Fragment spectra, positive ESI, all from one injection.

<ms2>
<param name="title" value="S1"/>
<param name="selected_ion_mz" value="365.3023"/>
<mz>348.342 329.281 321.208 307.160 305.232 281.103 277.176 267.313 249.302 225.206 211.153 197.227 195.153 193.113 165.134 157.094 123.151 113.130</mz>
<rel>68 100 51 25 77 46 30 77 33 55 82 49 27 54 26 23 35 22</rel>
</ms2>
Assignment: Ion formula probably C21H42NaO3+. Another ion of the same compound would help confirm this. Retention time: 35.7 min.

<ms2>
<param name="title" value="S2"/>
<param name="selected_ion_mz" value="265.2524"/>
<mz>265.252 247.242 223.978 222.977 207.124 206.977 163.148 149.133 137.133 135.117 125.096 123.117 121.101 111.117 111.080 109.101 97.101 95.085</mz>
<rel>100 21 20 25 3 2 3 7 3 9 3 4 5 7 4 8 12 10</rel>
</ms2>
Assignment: The ion is C18H33O+. Confidence 1.00. Retention time: 35.7 min.
Peak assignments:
265.252 C18H33O+ precursor
247.242 C18H31+
163.148 C12H19+
149.133 C11H17+
137.133 C10H17+
135.117 C10H15+
125.096 C8H13O+
123.117 C9H15+
121.101 C9H13+
111.117 C8H15+
111.080 C7H11O+
109.101 C8H13+
97.101 C7H13+
95.085 C7H11+

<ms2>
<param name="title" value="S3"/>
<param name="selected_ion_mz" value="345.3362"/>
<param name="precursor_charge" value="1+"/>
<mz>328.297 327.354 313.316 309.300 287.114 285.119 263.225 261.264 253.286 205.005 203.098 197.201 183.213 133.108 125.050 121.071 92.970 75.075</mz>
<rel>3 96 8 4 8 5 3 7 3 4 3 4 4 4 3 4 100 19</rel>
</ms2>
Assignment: Ion formula probably C21H45O3+. This scan alone may not settle the call. Some main peaks are unassigned, so the spectrum may be mixed. Retention time: 35.8 min.

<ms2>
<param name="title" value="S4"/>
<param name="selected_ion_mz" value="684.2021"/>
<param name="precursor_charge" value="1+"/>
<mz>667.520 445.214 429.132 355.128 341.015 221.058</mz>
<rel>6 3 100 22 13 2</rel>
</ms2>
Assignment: Reads as siloxane background ion. This scan alone may not settle the call. Confidence 0.93. Retention time: 36.0 min.

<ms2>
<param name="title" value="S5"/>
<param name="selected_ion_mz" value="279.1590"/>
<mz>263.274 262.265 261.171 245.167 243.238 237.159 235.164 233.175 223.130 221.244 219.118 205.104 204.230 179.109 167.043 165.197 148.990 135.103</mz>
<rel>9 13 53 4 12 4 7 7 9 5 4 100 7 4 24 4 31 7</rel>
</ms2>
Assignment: The ion is C16H23O4+. This scan alone may not settle the call. Some main peaks are unassigned, so the spectrum may be mixed. Retention time: 36.0 min.

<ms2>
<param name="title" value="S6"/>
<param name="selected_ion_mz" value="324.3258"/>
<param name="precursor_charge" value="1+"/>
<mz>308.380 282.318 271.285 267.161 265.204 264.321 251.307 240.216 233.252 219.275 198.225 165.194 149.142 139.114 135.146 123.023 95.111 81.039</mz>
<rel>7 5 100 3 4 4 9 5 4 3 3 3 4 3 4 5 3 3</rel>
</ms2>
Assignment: Ion formula probably C21H42NO+. This scan alone may not settle the call. Retention time: 36.0 min.

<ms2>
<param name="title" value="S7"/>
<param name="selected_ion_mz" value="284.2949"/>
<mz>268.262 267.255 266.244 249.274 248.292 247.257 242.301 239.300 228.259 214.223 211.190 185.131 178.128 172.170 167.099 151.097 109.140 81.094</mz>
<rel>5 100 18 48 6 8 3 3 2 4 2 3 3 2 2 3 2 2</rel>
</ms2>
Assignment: Ion formula probably C18H38NO+. Retention time: 36.1 min.

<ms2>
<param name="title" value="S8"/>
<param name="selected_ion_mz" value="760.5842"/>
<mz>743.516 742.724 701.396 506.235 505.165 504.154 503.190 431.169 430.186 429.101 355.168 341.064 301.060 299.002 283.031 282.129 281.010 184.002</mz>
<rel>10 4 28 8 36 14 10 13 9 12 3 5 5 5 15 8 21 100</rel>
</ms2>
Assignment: The ion is C42H83NO8P+. Retention time: 36.1 min.

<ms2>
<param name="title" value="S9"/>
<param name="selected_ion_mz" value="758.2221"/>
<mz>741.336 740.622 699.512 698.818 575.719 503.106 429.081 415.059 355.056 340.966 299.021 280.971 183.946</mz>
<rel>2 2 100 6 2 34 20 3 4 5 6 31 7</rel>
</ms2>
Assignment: Reads as siloxane background ion. This scan alone may not settle the call. Confidence 0.93. Retention time: 36.2 min.

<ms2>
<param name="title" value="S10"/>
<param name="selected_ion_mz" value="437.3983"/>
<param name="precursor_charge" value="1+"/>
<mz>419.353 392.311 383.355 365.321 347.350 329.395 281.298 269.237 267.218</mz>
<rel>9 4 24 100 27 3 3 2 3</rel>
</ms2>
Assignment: Ion formula probably C28H53O3+. This scan alone may not settle the call. Some main peaks are unassigned, so the spectrum may be mixed. Retention time: 36.2 min.

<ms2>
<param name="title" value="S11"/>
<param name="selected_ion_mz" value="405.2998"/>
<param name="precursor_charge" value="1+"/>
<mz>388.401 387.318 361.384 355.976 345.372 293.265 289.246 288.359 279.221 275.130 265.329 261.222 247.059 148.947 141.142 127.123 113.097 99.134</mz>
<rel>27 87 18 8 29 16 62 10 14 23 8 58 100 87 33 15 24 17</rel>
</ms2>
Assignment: Ion formula probably C25H41O4+. This scan alone may not settle the call. Some main peaks are unassigned, so the spectrum may be mixed. Retention time: 36.2 min.

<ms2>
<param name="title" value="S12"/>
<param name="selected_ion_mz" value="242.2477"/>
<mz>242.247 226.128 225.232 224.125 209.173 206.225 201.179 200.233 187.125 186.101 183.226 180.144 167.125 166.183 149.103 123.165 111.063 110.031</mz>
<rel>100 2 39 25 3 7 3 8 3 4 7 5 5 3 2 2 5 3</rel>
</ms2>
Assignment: Ion formula probably C15H32NO+. This scan alone may not settle the call. Retention time: 36.3 min.

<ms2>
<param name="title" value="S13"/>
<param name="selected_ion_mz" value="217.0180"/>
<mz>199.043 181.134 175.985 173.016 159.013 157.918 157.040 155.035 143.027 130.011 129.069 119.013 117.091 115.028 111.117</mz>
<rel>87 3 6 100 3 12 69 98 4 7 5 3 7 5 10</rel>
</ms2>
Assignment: Not annotated. Retention time: 36.3 min.

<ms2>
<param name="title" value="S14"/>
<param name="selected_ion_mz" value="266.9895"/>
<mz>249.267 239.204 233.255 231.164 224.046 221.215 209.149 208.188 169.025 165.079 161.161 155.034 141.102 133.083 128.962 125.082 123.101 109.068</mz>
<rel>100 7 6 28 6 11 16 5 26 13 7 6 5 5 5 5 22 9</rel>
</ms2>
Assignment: Reads as inorganic or metal-containing ion. This scan alone may not settle the call. Confidence 0.78. Retention time: 36.4 min.

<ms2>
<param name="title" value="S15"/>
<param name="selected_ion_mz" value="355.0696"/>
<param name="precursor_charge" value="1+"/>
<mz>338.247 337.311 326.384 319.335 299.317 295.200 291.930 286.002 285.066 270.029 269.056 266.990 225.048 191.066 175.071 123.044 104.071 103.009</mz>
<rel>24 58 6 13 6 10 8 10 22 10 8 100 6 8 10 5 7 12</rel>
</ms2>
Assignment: Reads as siloxane background ion. This scan alone may not settle the call. Confidence 0.93. Retention time: 36.5 min.

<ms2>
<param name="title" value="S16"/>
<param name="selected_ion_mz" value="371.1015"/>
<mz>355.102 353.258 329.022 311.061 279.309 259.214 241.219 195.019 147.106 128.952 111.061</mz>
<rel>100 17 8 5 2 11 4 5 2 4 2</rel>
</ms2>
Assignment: Reads as siloxane background ion. This scan alone may not settle the call. Confidence 0.93. Retention time: 36.5 min.

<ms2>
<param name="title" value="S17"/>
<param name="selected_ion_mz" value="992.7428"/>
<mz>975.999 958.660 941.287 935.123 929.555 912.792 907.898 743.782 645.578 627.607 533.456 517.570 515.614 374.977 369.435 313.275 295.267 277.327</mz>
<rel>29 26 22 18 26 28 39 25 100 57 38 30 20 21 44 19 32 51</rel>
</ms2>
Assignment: Ion formula probably C57H102NO12+. This scan alone may not settle the call. Some main peaks are unassigned, so the spectrum may be mixed. Retention time: 36.5 min.

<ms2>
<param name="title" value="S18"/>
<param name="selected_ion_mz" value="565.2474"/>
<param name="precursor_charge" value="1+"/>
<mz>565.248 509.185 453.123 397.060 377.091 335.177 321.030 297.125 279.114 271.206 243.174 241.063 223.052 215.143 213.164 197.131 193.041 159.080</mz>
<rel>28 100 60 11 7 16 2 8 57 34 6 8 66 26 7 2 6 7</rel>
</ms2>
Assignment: Ion formula probably C29H43O7P2+. Confidence 0.58. Retention time: 36.7 min.
Peak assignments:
565.248 C29H43O7P2+ precursor
509.185 C25H35O7P2+
453.123 C21H27O7P2+
397.060 C17H19O7P2+
377.091 C15H23O7P2+
335.177 C19H28O3P+
297.125 C15H22O4P+
279.114 C15H20O3P+
271.206 C19H27O+
243.174 C17H23O+
241.063 C11H14O4P+
223.052 C11H12O3P+
215.143 C15H19O+
213.164 C16H21+
159.080 C11H11O+

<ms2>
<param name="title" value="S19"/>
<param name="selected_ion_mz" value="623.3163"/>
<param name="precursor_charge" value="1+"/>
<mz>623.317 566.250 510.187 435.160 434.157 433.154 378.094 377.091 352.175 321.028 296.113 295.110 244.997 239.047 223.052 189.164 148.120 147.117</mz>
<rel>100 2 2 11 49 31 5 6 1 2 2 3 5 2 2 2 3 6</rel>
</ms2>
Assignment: Ion formula probably C33H51O7P2+. The selected precursor is its M+2 isotope peak. Retention time: 36.7 min.

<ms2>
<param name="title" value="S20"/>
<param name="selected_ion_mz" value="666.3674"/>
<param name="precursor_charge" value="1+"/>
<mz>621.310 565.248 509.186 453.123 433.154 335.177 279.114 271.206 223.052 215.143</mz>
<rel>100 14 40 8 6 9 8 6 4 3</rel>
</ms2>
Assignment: Tentative formulas, best first: C35H58NO7P2+, score 0.45. Mass differences fit C2H7N to 621.310. Retention time: 36.7 min.

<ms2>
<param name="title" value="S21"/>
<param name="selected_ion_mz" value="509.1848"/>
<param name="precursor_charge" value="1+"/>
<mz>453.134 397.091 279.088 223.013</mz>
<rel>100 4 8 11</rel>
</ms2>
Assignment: Tentative formulas, best first: C26H29N4O5S+, score 0.11. Retention time: 36.8 min.

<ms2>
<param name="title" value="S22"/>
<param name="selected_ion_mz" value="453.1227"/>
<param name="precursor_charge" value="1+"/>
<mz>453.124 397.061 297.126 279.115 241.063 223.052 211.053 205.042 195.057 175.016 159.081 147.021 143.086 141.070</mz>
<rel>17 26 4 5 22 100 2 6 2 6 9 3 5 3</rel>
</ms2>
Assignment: Tentative formulas, best first: C21H27O7P2+, score 0.15. Mass differences fit C4H8 to 397.061. Retention time: 37.1 min.

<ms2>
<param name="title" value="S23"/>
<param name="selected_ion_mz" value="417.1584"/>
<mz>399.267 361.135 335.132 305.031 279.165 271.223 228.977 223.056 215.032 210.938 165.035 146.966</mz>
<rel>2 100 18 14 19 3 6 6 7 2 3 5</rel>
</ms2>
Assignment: Ion formula probably C19H31O6P2+. This scan alone may not settle the call. Retention time: 37.1 min.

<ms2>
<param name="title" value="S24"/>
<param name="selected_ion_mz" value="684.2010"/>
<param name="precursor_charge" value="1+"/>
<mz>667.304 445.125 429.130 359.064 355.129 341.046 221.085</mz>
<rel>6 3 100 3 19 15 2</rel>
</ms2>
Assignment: Reads as siloxane background ion. This scan alone may not settle the call. Confidence 0.93. Retention time: 37.4 min.

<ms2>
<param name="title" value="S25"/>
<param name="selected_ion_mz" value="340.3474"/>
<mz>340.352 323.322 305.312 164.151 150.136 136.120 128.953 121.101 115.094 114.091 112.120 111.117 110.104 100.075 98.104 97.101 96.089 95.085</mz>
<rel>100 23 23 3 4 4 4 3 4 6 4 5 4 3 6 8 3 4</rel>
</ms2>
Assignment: Mass differences fit NH3 to 323.322, H2O + NH3 to 305.312. Small ions: 121.101 C9H13+, 114.091 C6H12NO+, 111.117 C8H15+, 97.101 C7H13+, 95.085 C7H11+. Retention time: 37.5 min.

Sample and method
Species: Homo sapiens
Acquired on: LTQ Orbitrap Velos
This injection: material: Calu-3 2B4 cells; time: 3 hours; treatment: MERS-CoV expressing RFP infection; method: lipidomics, positive mode
Title: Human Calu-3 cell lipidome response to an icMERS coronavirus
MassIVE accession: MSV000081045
